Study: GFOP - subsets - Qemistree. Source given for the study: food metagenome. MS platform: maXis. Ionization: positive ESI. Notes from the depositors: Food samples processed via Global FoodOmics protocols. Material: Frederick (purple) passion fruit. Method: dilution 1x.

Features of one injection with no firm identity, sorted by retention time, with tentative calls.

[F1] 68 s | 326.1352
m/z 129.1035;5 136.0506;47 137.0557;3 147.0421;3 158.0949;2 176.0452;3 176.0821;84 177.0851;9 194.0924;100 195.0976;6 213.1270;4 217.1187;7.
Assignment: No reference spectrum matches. Candidate ion formulas, none certain: C14H20N3O6+, score 0.08. Mass differences fit C5H8O4 to 194.0924.

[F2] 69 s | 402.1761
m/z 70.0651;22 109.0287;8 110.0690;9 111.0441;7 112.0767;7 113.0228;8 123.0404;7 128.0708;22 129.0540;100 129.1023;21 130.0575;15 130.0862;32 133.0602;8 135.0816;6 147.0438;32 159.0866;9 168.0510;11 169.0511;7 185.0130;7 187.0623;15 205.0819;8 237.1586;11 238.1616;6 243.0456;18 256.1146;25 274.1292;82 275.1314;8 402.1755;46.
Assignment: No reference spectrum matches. No confident formula. Low-mass fragments fit 169.0511 C9H5N4+, 130.0862 C6H12NO2+, 129.1023 C6H13N2O+, 129.0540 C6H9O3+, 128.0708 C6H10NO2+, 113.0228 C5H5O3+, 111.0441 C6H7O2+, 109.0287 C6H5O2+, 70.0651 C4H8N+. Commonly read as 70.0651 (proline immonium), though other structures fit.

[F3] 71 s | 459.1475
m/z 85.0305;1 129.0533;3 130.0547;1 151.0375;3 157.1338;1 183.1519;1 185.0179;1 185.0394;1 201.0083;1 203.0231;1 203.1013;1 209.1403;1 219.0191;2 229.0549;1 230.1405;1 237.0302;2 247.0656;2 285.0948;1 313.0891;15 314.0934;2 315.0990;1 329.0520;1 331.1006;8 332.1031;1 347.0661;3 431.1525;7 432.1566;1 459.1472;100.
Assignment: Ion formula probably C18H28NaO12+. Confidence 0.65.
Peaks: m/z 229.0549 C6H13O9+ | m/z 247.0656 C6H15O10+ | m/z 285.0948 C11H18NaO7+ loss of C7H10O5 | m/z 313.0891 C12H18NaO8+ loss of C6H10O4 | m/z 431.1525 C17H28NaO11+ loss of CO | m/z 459.1472 C18H28NaO12+ precursor
Possible structures for C18H28O12 [M+Na]+ (probability): CC1=C(OC2OC(COC3OC(C)C(O)C(O)C3O)C(O)C(O)C2O)C(=O)C(C)O1 (in silico): 0.13 | other: 0.87

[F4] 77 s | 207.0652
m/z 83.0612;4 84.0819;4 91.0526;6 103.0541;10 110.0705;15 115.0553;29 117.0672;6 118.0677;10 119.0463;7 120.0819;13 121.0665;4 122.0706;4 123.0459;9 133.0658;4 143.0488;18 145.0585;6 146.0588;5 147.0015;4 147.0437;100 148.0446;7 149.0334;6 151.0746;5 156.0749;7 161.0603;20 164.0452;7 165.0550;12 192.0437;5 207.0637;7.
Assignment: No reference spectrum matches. Candidate ion formulas, none certain: C11H11O4+, score 0.41. Mass differences fit C2H2O to 165.0550, CH2O2 to 161.0603, C2H4O2 to 147.0437, CH2O2 + H2O to 143.0488. Low-mass fragments fit 103.0541 C8H7+.

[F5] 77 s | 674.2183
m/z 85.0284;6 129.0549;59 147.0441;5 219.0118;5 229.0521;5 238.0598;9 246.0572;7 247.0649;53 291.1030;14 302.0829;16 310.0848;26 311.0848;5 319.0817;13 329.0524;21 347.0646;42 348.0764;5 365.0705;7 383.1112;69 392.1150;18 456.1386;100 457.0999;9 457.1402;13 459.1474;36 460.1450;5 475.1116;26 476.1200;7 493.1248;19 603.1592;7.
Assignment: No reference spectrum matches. No confident formula. Low-mass fragments fit 129.0549 C6H9O3+, 85.0284 C4H5O2+.

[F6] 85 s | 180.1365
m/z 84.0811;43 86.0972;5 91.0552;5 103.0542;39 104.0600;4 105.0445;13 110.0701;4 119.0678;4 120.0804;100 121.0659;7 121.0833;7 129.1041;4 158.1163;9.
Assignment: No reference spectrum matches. No confident formula. Low-mass fragments fit 120.0804 C8H10N+, 84.0811 C5H10N+. Commonly read as 120.0804 (phenylalanine immonium), 84.0811 (lysine or pipecolate immonium), though other structures fit.

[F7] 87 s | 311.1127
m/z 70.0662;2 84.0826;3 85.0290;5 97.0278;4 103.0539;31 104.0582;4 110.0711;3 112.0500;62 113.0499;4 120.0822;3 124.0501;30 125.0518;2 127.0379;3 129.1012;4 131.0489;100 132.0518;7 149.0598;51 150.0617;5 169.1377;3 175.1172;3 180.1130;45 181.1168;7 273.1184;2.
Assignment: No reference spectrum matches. No confident formula. Mass differences fit C6H10O5 to 149.0598, C6H12O6 to 131.0489. Low-mass fragments fit 124.0501 C5H6N3O+, 112.0500 C4H6N3O+, 103.0539 C8H7+.

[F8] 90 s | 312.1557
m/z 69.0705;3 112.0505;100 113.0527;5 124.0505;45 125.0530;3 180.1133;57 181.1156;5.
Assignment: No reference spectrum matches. Candidate ion formulas, none certain: C14H22N3O5+, score 0.16. Mass differences fit C5H8O4 to 180.1133. Low-mass fragments fit 124.0505 C5H6N3O+, 112.0505 C4H6N3O+.
